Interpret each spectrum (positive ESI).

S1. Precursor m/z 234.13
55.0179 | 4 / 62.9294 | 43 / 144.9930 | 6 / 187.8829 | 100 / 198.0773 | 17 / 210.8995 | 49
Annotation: Likely inorganic or metal-containing ion. tR 665 s.

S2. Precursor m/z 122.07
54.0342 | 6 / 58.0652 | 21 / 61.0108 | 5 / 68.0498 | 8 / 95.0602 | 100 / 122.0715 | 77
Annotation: By mass alone: 95.0602 C5H7N2+, 68.0498 C4H6N+, 58.0652 C3H8N+, 54.0342 C3H4N+. No confident formula. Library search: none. tR 666 s.

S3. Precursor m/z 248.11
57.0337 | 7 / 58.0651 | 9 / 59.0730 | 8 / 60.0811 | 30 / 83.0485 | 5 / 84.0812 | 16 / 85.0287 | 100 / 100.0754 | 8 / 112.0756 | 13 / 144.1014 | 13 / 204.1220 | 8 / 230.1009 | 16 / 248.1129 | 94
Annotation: By mass alone: 112.0756 C6H10NO+, 84.0812 C5H10N+, 60.0811 C3H10N+, 58.0651 C3H8N+, 57.0337 C3H5O+. Often a marker: 84.0812 (lysine or pipecolate immonium); isomers are possible. No confident formula. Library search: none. tR 667 s.

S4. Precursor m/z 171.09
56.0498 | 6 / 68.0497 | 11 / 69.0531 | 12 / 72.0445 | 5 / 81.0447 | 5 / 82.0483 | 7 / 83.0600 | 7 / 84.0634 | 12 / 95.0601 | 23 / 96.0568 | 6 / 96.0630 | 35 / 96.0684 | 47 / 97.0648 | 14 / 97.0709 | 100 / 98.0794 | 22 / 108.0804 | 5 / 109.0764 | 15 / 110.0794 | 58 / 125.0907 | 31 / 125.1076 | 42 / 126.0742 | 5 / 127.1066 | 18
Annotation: By mass alone: 109.0764 C6H9N2+, 108.0804 C7H10N+, 95.0601 C5H7N2+, 83.0600 C4H7N2+, 68.0497 C4H6N+, 56.0498 C3H6N+. No confident formula. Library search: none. tR 667 s.

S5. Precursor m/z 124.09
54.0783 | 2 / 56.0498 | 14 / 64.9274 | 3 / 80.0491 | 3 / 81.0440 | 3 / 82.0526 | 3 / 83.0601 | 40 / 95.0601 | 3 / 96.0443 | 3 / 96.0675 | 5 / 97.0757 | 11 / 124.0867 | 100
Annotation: No confident formula. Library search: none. tR 667 s.

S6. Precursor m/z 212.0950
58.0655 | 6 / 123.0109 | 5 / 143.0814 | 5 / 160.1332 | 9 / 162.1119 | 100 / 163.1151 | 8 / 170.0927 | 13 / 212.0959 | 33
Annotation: By mass alone: 58.0655 C3H8N+. No confident formula. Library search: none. tR 666 s.

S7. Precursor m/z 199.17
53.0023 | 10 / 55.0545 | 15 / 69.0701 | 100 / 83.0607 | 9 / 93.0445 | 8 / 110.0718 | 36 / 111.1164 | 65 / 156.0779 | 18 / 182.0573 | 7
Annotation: By mass alone: 111.1164 C8H15+, 69.0701 C5H9+, 55.0545 C4H7+. No confident formula. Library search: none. tR 666 s.

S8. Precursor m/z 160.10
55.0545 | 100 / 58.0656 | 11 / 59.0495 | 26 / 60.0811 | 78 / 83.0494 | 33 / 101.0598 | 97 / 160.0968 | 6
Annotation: No confident formula. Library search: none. tR 666 s.

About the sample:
Sample origin: Homo sapiens
Acquired on: Q Exactive
Study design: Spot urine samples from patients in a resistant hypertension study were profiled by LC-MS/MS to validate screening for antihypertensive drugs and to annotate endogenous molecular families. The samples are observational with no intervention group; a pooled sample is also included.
Sample: extract: chloroform/methanol/water (1:3:1); material: urine; method: pHILIC, Q Exactive, positive mode MS/MS; smoking: NonSmoker; clinical group: resistant hypertension patients
Project: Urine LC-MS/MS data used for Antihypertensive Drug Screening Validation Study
